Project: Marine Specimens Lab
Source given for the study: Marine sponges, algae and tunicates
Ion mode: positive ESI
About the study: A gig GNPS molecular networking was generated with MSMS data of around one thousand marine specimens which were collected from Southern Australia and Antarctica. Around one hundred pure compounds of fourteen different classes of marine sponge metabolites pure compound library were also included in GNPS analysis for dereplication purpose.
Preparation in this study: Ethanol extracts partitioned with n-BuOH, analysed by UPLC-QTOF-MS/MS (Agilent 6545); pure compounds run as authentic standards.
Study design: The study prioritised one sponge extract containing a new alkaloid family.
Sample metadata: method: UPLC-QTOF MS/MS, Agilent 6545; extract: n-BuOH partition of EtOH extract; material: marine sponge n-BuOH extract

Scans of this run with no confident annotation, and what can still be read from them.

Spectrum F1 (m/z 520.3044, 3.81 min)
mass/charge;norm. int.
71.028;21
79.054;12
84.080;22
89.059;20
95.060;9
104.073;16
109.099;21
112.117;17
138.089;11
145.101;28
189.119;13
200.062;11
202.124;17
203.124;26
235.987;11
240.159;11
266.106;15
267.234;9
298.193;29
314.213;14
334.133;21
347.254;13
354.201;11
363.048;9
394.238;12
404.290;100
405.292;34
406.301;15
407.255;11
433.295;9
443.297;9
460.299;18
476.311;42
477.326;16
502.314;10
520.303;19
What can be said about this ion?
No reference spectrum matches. Formula: undetermined. Low-mass fragments fit 145.101 C11H13+, 89.059 C4H9O2+, 84.080 C5H10N+.

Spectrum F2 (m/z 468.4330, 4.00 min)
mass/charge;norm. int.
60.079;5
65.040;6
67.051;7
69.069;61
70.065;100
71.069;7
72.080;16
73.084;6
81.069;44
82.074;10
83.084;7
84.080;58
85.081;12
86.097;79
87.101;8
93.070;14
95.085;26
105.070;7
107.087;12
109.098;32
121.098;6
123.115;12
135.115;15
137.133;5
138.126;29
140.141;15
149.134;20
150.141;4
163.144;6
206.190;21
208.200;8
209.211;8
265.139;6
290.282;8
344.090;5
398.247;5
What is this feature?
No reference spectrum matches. Formula: undetermined. Low-mass fragments fit 149.134 C11H17+, 93.070 C7H9+, 86.097 C5H12N+, 84.080 C5H10N+, 83.084 C6H11+, 72.080 C4H10N+, 70.065 C4H8N+, 69.069 C5H9+, 65.040 C5H5+.

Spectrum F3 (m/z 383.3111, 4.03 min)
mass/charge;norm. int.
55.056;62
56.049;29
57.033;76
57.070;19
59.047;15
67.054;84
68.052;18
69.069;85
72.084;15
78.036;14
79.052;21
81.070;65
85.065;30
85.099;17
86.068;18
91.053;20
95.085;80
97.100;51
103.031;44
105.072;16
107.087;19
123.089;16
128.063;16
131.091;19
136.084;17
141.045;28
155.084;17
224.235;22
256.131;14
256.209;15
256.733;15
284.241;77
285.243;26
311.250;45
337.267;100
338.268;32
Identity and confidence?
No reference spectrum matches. Formula: undetermined. Low-mass fragments fit 107.087 C8H11+, 97.100 C7H13+, 81.070 C6H9+, 69.069 C5H9+, 67.054 C5H7+, 57.070 C4H9+, 57.033 C3H5O+, 56.049 C3H6N+.

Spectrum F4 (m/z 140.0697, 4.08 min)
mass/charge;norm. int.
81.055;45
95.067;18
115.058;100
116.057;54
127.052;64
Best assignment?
Ion formula probably C7H10NO2+. Much of the strong signal is not assigned to this ion.

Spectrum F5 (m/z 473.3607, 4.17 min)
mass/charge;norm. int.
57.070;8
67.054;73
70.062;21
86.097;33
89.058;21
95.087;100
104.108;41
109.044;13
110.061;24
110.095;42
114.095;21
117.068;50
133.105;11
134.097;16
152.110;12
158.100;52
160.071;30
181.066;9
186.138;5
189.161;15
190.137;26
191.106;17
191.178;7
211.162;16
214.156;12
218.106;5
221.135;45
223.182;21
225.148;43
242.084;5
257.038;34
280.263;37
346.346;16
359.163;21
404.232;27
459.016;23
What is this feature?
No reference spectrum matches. Formula: undetermined. Low-mass fragments fit 134.097 C9H12N+, 104.108 C5H14NO+, 95.087 C7H11+, 86.097 C5H12N+, 57.070 C4H9+.

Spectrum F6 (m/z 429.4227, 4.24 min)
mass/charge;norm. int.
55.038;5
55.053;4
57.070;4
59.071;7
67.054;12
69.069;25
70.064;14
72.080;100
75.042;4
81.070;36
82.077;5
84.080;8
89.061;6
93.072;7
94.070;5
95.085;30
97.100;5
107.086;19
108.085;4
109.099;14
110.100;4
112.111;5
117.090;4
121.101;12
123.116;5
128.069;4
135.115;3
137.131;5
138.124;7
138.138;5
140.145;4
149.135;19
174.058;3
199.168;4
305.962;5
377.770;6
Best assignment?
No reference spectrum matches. Formula candidates: C29H53N2+ (63% of fragment height). Low-mass fragments fit 112.111 C7H14N+, 107.086 C8H11+, 97.100 C7H13+, 95.085 C7H11+, 89.061 C4H9O2+, 84.080 C5H10N+, 81.070 C6H9+, 72.080 C4H10N+, 70.064 C4H8N+, 69.069 C5H9+.

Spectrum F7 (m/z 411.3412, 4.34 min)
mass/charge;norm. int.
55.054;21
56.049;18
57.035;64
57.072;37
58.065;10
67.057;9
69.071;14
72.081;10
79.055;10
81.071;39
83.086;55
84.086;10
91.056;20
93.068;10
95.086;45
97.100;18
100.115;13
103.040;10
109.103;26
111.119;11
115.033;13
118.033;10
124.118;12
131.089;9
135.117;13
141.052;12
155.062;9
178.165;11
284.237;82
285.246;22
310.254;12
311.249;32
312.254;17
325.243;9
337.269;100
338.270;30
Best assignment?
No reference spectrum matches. Formula: undetermined. Low-mass fragments fit 135.117 C10H15+, 97.100 C7H13+, 95.086 C7H11+, 83.086 C6H11+, 81.071 C6H9+, 79.055 C6H7+, 72.081 C4H10N+, 58.065 C3H8N+, 56.049 C3H6N+, 55.054 C4H7+.

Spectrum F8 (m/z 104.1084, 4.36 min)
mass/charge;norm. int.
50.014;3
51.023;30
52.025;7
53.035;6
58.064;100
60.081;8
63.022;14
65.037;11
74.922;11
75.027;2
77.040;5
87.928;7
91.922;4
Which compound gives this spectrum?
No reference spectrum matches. Formula: undetermined. Low-mass fragments fit 60.081 C3H10N+.

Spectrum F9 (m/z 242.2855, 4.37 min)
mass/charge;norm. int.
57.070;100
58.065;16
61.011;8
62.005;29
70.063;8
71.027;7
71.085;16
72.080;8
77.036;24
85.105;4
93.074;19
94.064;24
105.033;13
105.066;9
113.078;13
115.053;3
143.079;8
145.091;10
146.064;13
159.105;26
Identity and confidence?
Ion formula C16H36N+; adduct and structure open. A better scan would help confirm this.

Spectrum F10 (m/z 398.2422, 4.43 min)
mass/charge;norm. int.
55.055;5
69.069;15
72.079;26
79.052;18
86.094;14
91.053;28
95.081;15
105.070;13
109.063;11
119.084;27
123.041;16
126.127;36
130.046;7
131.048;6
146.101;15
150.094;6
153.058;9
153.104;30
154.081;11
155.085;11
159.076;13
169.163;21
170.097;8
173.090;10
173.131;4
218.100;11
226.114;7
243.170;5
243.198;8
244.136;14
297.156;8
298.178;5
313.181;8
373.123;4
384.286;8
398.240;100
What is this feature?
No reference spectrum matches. Formula: undetermined. Low-mass fragments fit 170.097 C12H12N+, 126.127 C8H16N+, 105.070 C8H9+, 72.079 C4H10N+, 69.069 C5H9+, 55.055 C4H7+.

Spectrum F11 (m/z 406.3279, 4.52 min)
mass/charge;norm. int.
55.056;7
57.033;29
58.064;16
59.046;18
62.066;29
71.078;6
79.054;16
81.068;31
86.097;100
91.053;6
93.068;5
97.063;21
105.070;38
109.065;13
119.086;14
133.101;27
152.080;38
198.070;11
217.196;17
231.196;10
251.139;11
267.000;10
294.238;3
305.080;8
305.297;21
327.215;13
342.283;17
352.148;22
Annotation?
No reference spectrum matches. Formula: undetermined. Low-mass fragments fit 133.101 C10H13+, 119.086 C9H11+, 105.070 C8H9+, 86.097 C5H12N+, 58.064 C3H8N+, 57.033 C3H5O+, 55.056 C4H7+.

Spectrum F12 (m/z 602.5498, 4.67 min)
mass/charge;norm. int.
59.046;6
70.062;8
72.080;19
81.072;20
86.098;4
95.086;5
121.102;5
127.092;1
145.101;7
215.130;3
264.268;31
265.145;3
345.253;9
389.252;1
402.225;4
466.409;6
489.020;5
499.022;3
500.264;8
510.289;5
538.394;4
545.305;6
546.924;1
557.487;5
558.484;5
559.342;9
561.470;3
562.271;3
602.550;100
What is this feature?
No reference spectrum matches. Formula: undetermined. Low-mass fragments fit 145.101 C11H13+, 121.102 C9H13+, 95.086 C7H11+, 86.098 C5H12N+, 72.080 C4H10N+.

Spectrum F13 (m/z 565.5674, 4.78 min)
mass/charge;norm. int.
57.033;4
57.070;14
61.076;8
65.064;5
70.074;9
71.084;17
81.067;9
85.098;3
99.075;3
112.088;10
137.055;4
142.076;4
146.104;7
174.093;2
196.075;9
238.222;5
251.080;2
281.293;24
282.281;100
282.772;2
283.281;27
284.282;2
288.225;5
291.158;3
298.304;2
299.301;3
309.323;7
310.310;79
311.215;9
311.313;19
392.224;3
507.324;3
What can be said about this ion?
Likely N-[2-(hexadecanoylamino)ethyl]octadecanamide, CCCCCCCCCCCCCCCCCC(=O)NCCNC(=O)CCCCCCCCCCCCCCC or a close isomer (C36H72N2O2, [M+H]+). Likely class: Fatty Acyls. A better scan would help confirm this. Confidence 0.71.
Peak assignments: 57.033 C3H5O+; 57.070 C4H9+; 61.076 C2H9N2+; 71.084 C5H11+; 281.293 C18H37N2+; 282.281 C18H36NO+; 310.310 C20H40NO+
Ranked candidates for C36H72N2O2 [M+H]+: N-[2-(hexadecanoylamino)ethyl]octadecanamide, CCCCCCCCCCCCCCCCCC(=O)NCCNC(=O)CCCCCCCCCCCCCCC: 0.71; not listed: 0.29

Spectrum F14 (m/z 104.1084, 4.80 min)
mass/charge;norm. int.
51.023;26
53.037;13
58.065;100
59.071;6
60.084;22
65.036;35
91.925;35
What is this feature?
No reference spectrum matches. Formula: undetermined. Low-mass fragments fit 58.065 C3H8N+.

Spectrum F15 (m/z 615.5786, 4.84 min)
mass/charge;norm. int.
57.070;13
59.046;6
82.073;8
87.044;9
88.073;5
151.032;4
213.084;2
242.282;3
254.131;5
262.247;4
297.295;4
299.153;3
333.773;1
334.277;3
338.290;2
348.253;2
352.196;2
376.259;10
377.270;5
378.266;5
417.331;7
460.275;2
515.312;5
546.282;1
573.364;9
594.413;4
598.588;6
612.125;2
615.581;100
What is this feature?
Ion formula probably C38H76N2NaO2+. Another ion of the same compound would help confirm this.

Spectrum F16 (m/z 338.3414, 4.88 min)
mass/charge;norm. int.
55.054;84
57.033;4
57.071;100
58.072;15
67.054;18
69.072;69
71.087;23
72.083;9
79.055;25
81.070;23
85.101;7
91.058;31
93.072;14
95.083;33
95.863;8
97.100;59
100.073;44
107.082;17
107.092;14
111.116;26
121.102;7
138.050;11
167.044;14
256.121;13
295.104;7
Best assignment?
Ion formula C22H44NO+; adduct and structure open. Likely class: Fatty Acyls. A better scan would help confirm this. Confidence 0.98.
Peak assignments: 55.054 C4H7+; 57.071 C4H9+; 67.054 C5H7+; 79.055 C6H7+; 81.070 C6H9+; 85.101 C6H13+; 97.100 C7H13+; 111.116 C8H15+; 121.102 C9H13+
